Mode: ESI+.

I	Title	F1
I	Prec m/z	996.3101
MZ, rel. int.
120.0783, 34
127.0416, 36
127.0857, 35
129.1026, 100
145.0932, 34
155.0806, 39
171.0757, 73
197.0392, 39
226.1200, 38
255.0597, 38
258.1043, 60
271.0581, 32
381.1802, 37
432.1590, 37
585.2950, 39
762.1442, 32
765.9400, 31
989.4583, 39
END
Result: Small ions: 171.0757 C7H11N2O3+, 129.1026 C6H13N2O+. Retention 255 s.

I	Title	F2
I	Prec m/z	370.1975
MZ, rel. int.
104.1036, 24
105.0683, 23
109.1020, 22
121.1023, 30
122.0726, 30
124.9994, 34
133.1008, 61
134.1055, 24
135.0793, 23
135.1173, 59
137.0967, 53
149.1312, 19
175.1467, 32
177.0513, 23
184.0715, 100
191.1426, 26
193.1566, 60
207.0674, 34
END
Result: Small ions: 149.1312 C11H17+, 137.0967 C9H13O+, 135.1173 C10H15+, 133.1008 C10H13+. Retention 256 s.

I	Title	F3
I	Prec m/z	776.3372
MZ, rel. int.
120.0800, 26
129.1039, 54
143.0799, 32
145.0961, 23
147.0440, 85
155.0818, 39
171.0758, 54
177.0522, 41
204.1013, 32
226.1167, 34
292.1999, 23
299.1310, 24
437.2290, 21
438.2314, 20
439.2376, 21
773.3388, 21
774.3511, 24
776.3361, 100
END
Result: Small ions: 171.0758 C7H11N2O3+, 145.0961 C6H13N2O2+, 120.0800 C8H10N+. Retention 259 s.

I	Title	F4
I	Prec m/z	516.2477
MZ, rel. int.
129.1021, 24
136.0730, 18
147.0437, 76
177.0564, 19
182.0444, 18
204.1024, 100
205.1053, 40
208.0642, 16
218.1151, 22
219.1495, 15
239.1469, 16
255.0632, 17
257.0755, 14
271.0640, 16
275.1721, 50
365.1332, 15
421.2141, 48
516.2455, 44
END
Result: Small ions: 129.1021 C6H13N2O+. Retention 259 s.

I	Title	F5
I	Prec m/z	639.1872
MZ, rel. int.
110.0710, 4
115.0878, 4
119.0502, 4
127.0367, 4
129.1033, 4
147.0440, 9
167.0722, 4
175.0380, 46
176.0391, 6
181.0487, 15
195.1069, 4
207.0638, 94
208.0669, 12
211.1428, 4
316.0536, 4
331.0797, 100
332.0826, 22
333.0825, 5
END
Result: Ion C29H35O16+, likely [M+H]+ of C29H34O16; structure open. (p = 0.72). Retention 263 s.
Peak assignments: m/z 147.0440 C9H7O2+; m/z 175.0380 C10H7O3+; m/z 181.0487 C9H9O4+; m/z 207.0638 C11H11O4+; m/z 331.0797 C17H15O7+

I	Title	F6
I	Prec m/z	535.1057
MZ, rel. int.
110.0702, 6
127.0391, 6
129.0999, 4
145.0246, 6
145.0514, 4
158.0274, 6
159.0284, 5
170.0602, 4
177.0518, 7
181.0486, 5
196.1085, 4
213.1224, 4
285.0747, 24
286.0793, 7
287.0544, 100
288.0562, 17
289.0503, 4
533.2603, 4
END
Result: Ion C24H23O14+, likely [M+H]+ of C24H22O14; structure open. (p = 0.78). Retention 271 s.
Peak assignments: m/z 127.0391 C6H7O3+; m/z 159.0284 C6H7O5+; m/z 181.0486 C9H9O4+; m/z 285.0747 C16H13O5+; m/z 287.0544 C15H11O6+

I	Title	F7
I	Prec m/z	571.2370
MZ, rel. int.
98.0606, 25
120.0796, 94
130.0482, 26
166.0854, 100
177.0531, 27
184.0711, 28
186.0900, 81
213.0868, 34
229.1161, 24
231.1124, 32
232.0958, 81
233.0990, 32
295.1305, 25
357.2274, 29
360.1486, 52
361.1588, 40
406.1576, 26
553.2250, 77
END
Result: Ion C28H35N4O9+, likely [M+H]+ of C28H34N4O9; structure open. Class: Carboxylic acids and derivatives. A better scan would help confirm this. (p = 0.89). Retention 273 s.
Peak assignments: m/z 98.0606 C5H8NO+; m/z 120.0796 C8H10N+; m/z 166.0854 C9H12NO2+; m/z 184.0711 C7H10N3O3+; m/z 186.0900 C12H12NO+; m/z 213.0868 C9H13N2O4+; m/z 231.1124 C13H15N2O2+; m/z 232.0958 C13H14NO3+; m/z 360.1486 C25H18N3+; m/z 406.1576 C19H24N3O7+ (C9H11NO2 lost); m/z 553.2250 C28H33N4O8+ (H2O lost)

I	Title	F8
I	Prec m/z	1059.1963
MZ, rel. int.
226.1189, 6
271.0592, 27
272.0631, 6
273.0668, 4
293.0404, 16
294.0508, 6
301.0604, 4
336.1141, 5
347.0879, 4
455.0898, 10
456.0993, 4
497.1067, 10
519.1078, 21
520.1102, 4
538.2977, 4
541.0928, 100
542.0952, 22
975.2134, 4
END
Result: Ion formula probably C48H44NaO26+. A better scan would help confirm this. Much of the strong signal is not assigned to this ion. Retention 275 s.

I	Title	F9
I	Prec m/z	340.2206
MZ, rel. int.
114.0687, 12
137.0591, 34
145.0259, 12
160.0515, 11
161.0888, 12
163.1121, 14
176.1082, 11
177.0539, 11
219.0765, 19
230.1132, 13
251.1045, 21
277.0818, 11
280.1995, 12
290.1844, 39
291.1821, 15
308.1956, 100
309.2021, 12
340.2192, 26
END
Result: Losses from the precursor: CH4O to 308.1956, C2H4O2 to 280.1995. Retention 284 s.

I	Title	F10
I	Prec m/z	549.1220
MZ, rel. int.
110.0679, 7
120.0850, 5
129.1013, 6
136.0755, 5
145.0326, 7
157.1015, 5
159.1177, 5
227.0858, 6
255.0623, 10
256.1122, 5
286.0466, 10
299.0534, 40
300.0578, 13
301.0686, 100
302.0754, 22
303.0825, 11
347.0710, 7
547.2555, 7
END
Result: Ion C25H25O14+, likely [M+H]+ of C25H24O14; structure open. (p = 0.79). Retention 287 s.
Peak assignments: m/z 157.1015 C12H13+; m/z 227.0858 C18H11+; m/z 299.0534 C16H11O6+; m/z 301.0686 C16H13O6+

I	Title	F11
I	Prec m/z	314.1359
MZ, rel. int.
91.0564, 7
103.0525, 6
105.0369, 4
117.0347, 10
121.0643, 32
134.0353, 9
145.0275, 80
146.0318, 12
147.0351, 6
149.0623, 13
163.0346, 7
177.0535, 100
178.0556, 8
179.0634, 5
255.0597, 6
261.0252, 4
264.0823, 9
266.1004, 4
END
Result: Ion formula probably C18H20NO4+. A better scan would help confirm this. (p = 0.52). Retention 292 s.
Peak assignments: m/z 121.0643 C8H9O+ (C10H11NO3 lost); m/z 145.0275 C9H5O2+ (C9H15NO2 lost); m/z 177.0535 C10H9O3+ (C8H11NO lost)

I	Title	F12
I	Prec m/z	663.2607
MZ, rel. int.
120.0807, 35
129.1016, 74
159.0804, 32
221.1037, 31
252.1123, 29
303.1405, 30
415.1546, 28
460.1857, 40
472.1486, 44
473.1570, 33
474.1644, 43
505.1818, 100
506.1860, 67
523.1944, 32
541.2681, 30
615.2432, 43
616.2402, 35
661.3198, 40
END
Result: Ion formula probably C30H43N6O7S2+. (p = 0.70). Retention 298 s.
Peak assignments: m/z 120.0807 C8H10N+; m/z 129.1016 C6H13N2O+; m/z 159.0804 C11H11O+; m/z 221.1037 C10H13N4O2+; m/z 505.1818 C25H33N2O5S2+ (C5H10N4O2 lost); m/z 506.1860 C23H32N5O4S2+ (C7H11NO3 lost); m/z 615.2432 C29H39N6O5S2+ (CH4O2 lost)
Possible structures for C30H39N5O7S2 [M+NH4]+ (probability): 0.46 DPDPE, CC1(C)SSC(C)(C)C(NC(=O)C(N)Cc2ccc(O)cc2)C(=O)NCC(=O)NC(Cc2ccccc2)C(=O)NC1C(=O)O; 0.54 something else

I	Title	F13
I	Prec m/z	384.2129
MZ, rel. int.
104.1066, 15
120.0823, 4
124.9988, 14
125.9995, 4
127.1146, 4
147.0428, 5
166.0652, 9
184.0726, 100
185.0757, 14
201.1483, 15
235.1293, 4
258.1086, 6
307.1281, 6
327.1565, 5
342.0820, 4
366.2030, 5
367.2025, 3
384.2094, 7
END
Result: Likely the lipid LPC 8:0 (C16H34NO7P, [M+H]+). (p = 0.74). Retention 299 s.
Peak assignments: m/z 104.1066 C5H14NO+; m/z 124.9988 C2H6O4P+; m/z 147.0428 C9H7O2+; m/z 166.0652 C12H8N+; m/z 184.0726 C5H15NO4P+; m/z 201.1483 C11H21O3+ (C5H14NO4P lost); m/z 258.1086 C8H21NO6P+ (C8H14O lost); m/z 307.1281 C13H24O6P+ (C3H11NO lost); m/z 327.1565 C13H28O7P+ (C3H7N lost); m/z 366.2030 C16H33NO6P+ (H2O lost); m/z 384.2094 precursor

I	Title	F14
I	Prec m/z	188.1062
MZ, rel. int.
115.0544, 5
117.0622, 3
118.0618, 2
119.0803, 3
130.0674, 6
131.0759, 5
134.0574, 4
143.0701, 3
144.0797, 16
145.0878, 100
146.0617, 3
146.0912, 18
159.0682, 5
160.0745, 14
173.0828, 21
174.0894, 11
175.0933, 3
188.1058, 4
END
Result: Ion C12H14NO+, likely [M+H]+ of C12H13NO; structure open. A better scan would help confirm this. (p = 0.74). Retention 303 s.
Peak assignments: m/z 115.0544 C9H7+ (C3H7NO lost); m/z 144.0797 C10H10N+ (C2H4O lost); m/z 145.0878 C10H11N+•; m/z 160.0745 C10H10NO+ (C2H4 lost); m/z 173.0828 C11H11NO+•; m/z 188.1058 precursor

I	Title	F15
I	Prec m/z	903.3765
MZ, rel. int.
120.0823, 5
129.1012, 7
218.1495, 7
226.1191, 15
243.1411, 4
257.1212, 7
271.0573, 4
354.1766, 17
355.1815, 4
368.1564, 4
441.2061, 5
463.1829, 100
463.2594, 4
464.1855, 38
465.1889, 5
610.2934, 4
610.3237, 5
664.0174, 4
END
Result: [2M+Na]+ of C24H28N2O6; a weak lead is Diferuloyl putrescine, COc1cc(C=CC(=O)NCCCCNC(=O)C=Cc2ccc(O)c(OC)c2)ccc1O or something close to it. This ion alone may not settle the call. (p = 0.58). Retention 305 s.
Peak assignments: m/z 129.1012 C6H13N2O+; m/z 218.1495 C9H20N3O3+; m/z 243.1411 C8H20N4NaO3+

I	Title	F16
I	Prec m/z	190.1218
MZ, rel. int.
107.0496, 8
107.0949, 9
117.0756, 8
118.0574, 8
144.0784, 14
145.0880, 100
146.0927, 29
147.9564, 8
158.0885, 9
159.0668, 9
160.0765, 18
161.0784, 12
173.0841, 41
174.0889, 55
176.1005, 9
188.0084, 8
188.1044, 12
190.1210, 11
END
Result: Composition C12H16NO+; not identified further. Retention 306 s.

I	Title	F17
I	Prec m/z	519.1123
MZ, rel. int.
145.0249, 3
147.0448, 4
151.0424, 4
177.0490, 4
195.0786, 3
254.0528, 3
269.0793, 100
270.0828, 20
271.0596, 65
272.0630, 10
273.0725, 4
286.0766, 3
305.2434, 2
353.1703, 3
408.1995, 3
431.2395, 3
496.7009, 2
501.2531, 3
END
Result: Ion C24H23O13+, likely [M+H]+ of C24H22O13; structure open. (p = 0.71). Retention 307 s.
Peak assignments: m/z 269.0793 C16H13O4+; m/z 271.0596 C15H11O5+

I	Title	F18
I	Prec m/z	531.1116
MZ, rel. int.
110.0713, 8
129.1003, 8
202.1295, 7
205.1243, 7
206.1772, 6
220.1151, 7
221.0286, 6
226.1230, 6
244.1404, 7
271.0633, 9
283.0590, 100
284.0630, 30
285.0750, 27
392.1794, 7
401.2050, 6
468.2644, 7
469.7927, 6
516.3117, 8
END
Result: Ion C25H23O13+, likely [M+H]+ of C25H22O13; structure open. Class: Isoflavonoids. (p = 0.77). Retention 307 s.
Peak assignments: m/z 221.0286 C7H9O8+; m/z 283.0590 C16H11O5+; m/z 285.0750 C16H13O5+
Possible structures for C25H22O13 [M+H]+ (probability): 0.22 O=C(O)CC(=O)OCC1OC(Oc2ccc3c(=O)c(-c4ccc5c(c4)OCO5)coc3c2)C(O)C(O)C1O; 0.05 O=C(O)CC(=O)OCC1OC(Oc2ccc(-c3coc4cc5c(cc4c3=O)OCO5)cc2)C(O)C(O)C1O; 0.03 O=C(O)CC(=O)OCC1OC(Oc2ccc3c(c2)OC=C2c4cc5c(cc4OC23)OCO5)C(O)C(O)C1O; 0.70 something else

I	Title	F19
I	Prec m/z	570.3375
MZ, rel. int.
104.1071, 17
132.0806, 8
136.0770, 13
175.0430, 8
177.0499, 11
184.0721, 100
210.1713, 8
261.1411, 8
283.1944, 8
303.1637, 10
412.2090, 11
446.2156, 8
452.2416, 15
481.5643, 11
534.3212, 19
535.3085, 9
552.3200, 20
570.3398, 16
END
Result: Small ions: 132.0806 C9H10N+, 104.1071 C5H14NO+. Retention 307 s.

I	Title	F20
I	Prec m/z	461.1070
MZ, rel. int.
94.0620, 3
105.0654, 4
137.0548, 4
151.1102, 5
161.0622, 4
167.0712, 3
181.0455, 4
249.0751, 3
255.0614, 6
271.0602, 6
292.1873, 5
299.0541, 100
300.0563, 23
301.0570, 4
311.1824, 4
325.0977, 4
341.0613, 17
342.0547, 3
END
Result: Ion C22H21O11+, likely [M+H]+ of C22H20O11; structure open. Class: Isoflavonoids. A better scan would help confirm this. (p = 0.89). Retention 310 s.
Peak assignments: m/z 271.0602 C15H11O5+ (C7H10O6 lost); m/z 299.0541 C16H11O6+ (C6H10O5 lost)

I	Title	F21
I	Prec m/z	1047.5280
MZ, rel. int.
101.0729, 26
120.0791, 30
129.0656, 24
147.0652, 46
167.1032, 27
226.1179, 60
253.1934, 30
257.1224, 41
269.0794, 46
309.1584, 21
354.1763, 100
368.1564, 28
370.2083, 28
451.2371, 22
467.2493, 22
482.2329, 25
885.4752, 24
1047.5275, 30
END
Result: Losses from the precursor: C6H10O5 to 885.4752. Retention 310 s.

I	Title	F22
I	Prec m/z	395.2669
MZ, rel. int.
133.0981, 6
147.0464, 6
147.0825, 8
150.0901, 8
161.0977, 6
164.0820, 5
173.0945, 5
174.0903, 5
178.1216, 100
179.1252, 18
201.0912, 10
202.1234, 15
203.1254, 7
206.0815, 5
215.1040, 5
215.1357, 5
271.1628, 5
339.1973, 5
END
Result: Ion formula probably C25H35N2O2+. A better scan would help confirm this. (p = 0.74). Retention 313 s.
Peak assignments: m/z 150.0901 C9H12NO+; m/z 174.0903 C11H12NO+; m/z 178.1216 C11H16NO+; m/z 201.0912 C13H13O2+ (C12H22N2 lost); m/z 202.1234 C13H16NO+ (C12H19NO lost)

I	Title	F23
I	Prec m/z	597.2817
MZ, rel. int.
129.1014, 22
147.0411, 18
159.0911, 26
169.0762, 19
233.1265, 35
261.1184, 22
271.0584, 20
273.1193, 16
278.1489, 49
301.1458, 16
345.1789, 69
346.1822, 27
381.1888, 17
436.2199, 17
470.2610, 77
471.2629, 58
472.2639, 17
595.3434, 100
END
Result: Small ions: 159.0911 C10H11N2+. Retention 318 s.

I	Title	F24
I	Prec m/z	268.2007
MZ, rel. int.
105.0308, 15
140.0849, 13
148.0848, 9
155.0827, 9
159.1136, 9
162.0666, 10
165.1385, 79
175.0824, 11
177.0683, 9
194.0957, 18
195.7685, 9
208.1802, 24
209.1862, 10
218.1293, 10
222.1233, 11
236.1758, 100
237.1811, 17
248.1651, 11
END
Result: Losses from the precursor: C2H4O2 to 208.1802. Small ions: 165.1385 C10H17N2+. Retention 321 s.

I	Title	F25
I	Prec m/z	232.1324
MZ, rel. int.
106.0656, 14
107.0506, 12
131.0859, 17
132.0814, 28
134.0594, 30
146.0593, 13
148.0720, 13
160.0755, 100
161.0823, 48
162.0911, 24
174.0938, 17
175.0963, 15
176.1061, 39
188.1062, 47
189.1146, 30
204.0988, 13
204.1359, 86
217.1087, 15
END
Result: Ion C14H18NO2+, likely [M+H]+ of C14H17NO2; structure open. (p = 0.89). Retention 322 s.
Peak assignments: m/z 106.0656 C7H8N+ (C7H10O2 lost); m/z 131.0859 C10H11+ (C4H7NO2 lost); m/z 132.0814 C9H10N+ (C5H8O2 lost); m/z 134.0594 C8H8NO+ (C6H10O lost); m/z 146.0593 C9H8NO+ (C5H10O lost); m/z 160.0755 C10H10NO+ (C4H8O lost); m/z 161.0823 C10H11NO+•; m/z 162.0911 C10H12NO+ (C4H6O lost); m/z 176.1061 C11H14NO+ (C3H4O lost); m/z 188.1062 C12H14NO+ (C2H4O lost); m/z 189.1146 C12H15NO+•; m/z 217.1087 C13H15NO2+•

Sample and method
Species named by the depositors: Mus musculus
Mass spectrometer: maXis
Preparation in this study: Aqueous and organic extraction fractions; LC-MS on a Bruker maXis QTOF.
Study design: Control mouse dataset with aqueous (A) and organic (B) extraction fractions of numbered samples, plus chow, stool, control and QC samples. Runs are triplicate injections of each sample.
Extract: aqueous
Material: chow diet
Data set: Mouse dataset
